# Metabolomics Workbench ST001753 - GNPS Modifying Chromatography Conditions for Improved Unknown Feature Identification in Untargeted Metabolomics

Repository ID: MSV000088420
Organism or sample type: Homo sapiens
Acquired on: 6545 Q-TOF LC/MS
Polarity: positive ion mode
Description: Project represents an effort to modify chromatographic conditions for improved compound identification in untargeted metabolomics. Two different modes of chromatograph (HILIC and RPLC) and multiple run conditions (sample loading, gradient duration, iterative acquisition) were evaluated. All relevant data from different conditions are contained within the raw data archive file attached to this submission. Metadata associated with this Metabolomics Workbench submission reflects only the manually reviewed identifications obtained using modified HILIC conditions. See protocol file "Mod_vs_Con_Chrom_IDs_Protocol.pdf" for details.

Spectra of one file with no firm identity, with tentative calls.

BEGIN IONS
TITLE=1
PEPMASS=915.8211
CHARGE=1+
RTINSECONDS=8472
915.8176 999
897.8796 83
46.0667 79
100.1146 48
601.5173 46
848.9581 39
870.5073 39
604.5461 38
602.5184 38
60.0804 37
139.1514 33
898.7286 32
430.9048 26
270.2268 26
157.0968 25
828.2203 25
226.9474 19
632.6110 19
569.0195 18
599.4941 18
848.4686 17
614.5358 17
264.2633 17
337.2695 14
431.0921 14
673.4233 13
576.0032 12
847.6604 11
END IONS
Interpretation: By mass alone: 157.0968 C7H13N2O2+, 60.0804 C3H10N+.

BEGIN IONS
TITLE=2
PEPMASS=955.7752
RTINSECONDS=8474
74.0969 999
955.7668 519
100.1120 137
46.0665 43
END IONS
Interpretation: By mass alone: 100.1120 C6H14N+, 74.0969 C4H12N+.

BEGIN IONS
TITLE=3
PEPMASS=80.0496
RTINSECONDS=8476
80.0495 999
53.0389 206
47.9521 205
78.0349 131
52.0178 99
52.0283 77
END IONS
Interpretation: Likely formula C5H5N ([M+H]+, ion C5H6N+).

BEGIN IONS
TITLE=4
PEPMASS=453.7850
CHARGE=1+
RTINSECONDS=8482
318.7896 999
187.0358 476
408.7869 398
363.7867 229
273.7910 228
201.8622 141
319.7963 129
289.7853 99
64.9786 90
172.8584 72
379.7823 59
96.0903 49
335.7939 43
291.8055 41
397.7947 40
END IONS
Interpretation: Reads as inorganic or metal-containing ion. Estimated probability 0.80.

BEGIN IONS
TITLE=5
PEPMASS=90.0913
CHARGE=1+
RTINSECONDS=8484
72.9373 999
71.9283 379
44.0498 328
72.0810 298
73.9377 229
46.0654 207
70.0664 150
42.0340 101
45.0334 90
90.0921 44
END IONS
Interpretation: Likely formula C4H11NO ([M+H]+, ion C4H12NO+). Much of the strong signal is not assigned to this ion.

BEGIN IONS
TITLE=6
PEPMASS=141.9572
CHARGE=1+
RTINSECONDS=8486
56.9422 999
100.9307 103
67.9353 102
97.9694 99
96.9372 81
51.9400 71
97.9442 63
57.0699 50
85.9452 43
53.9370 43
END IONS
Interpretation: Reads as inorganic or metal-containing ion. Estimated probability 0.80.

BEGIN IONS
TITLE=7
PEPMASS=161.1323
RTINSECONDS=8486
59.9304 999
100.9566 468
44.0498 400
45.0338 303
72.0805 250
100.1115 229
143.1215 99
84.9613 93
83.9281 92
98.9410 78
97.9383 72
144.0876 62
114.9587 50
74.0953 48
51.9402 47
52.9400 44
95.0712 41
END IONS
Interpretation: Not annotated.

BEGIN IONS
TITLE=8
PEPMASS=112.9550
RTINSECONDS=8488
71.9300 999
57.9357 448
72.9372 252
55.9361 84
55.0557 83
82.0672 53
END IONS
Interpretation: Reads as inorganic or metal-containing ion. Estimated probability 0.80.

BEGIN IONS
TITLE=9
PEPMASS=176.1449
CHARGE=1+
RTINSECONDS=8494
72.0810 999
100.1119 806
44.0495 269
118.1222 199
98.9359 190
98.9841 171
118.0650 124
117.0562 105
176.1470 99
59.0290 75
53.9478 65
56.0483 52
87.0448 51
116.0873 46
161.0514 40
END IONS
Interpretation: By mass alone: 118.0650 C8H8N+, 100.1119 C6H14N+, 72.0810 C4H10N+, 44.0495 C2H6N+.

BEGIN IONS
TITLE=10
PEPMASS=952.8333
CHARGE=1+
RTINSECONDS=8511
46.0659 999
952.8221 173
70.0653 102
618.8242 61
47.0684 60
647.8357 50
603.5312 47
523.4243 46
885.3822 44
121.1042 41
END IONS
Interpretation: Tentative composition C61H110NO6+. Likely class: Glycerolipids. Estimated probability 0.75.
Fragment ions: 603.5312 C39H71O4+ | 952.8221 C61H110NO6+ precursor

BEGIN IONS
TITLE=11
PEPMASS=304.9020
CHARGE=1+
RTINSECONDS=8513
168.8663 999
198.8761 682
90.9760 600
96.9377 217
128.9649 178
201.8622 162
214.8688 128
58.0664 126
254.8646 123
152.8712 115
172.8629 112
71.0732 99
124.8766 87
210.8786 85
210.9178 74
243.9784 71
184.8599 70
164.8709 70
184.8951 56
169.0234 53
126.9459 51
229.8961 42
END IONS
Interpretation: Reads as inorganic or metal-containing ion. Estimated probability 0.80.

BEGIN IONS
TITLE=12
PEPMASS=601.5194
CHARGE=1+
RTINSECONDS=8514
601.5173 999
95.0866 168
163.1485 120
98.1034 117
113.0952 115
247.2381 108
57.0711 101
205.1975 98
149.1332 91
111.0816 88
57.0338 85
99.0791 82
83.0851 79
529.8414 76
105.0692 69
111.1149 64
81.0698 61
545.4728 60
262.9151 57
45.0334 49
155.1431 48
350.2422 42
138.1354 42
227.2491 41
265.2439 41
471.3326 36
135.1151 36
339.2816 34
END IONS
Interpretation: By mass alone: 155.1431 C10H19O+, 105.0692 C8H9+, 83.0851 C6H11+, 81.0698 C6H9+, 57.0338 C3H5O+, 45.0334 C2H5O+.

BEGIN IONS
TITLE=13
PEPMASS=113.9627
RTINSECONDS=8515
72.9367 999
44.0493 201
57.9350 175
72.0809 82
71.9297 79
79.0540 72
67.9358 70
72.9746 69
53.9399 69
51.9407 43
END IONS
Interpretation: Reads as inorganic or metal-containing ion. Estimated probability 0.80.

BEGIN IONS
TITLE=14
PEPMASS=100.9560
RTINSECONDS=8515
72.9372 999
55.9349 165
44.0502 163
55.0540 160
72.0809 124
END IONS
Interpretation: Reads as inorganic or metal-containing ion. Estimated probability 0.80.

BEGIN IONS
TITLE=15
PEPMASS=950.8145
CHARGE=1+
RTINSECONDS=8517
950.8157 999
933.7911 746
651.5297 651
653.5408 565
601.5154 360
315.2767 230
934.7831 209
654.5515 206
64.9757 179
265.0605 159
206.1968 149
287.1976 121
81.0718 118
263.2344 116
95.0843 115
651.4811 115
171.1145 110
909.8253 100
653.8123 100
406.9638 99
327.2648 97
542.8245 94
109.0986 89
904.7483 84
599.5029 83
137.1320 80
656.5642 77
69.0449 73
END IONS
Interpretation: Ion formula C61H108NO6+; adduct and structure open.
